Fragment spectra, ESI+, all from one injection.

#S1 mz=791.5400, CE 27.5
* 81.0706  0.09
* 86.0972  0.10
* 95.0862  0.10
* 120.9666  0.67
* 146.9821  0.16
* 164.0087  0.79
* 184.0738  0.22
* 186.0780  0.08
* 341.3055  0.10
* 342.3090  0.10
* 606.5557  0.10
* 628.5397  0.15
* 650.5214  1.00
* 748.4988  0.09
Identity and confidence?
Neutral losses: C2H8NO4P to 650.5214. By mass alone: 95.0862 C7H11+, 86.0972 C5H12N+, 81.0706 C6H9+. Observed at 692 s.

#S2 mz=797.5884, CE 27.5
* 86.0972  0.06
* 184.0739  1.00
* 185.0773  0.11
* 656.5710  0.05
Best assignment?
Ion formula probably C45H83NO8P+. The spectrum may be mixed. Observed at 752 s.

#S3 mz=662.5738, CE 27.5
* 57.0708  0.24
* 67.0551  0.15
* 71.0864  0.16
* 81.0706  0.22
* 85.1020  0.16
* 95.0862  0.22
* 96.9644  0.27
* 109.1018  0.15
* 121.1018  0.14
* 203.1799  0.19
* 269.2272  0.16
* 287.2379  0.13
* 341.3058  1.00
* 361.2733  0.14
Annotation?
Ion formula probably C41H76NO5+. Observed at 820 s.

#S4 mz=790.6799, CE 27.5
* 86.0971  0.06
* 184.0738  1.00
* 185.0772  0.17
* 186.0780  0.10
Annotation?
Ion formula probably C44H93N3O6P+. This ion alone may not settle the call. The spectrum may be mixed. Observed at 860 s.

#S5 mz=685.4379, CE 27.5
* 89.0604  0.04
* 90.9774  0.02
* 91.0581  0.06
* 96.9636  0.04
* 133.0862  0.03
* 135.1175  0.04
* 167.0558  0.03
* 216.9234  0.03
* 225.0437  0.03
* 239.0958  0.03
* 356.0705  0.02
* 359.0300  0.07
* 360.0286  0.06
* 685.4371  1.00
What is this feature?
By mass alone: 135.1175 C10H15+, 133.0862 C6H13O3+, 89.0604 C4H9O2+. Commonly read as 133.0862 (polyethylene glycol unit), 89.0604 (polyethylene glycol unit), though other structures fit. Observed at 1479 s.

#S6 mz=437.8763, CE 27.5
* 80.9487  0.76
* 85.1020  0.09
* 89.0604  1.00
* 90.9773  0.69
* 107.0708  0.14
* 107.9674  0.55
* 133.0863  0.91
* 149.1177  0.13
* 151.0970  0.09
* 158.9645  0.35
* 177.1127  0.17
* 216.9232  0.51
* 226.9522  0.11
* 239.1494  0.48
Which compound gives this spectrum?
By mass alone: 151.0970 C6H15O4+, 149.1177 C7H17O3+, 133.0863 C6H13O3+, 107.0708 C4H11O3+, 89.0604 C4H9O2+, 85.1020 C6H13+. Commonly read as 133.0863 (polyethylene glycol unit), 89.0604 (polyethylene glycol unit), though other structures fit. Observed at 1487 s.

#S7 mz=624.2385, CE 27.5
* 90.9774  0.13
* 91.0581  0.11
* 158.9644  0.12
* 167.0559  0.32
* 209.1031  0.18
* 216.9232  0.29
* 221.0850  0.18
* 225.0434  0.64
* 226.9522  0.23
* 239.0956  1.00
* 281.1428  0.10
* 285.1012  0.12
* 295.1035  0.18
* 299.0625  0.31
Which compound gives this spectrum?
Reads as siloxane background ion. Observed at 1686 s.

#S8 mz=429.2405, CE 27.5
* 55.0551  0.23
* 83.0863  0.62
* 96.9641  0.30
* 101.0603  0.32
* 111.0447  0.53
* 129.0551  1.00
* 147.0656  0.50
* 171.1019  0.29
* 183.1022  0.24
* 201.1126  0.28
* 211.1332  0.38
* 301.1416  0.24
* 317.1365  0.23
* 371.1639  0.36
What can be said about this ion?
Likely magnesium adduct ion: MgC14H37N4O9+. Observed at 1845 s.

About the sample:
Source: Homo sapiens
Mass spectrometer: Thermo Q Exactive Orbitrap
Preparation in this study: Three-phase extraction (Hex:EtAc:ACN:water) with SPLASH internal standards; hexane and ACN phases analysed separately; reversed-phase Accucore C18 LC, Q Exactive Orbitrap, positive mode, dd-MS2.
Extract: acetonitrile phase (polar lipids)
Clinical group: healthy
Material: adipose tissue
Run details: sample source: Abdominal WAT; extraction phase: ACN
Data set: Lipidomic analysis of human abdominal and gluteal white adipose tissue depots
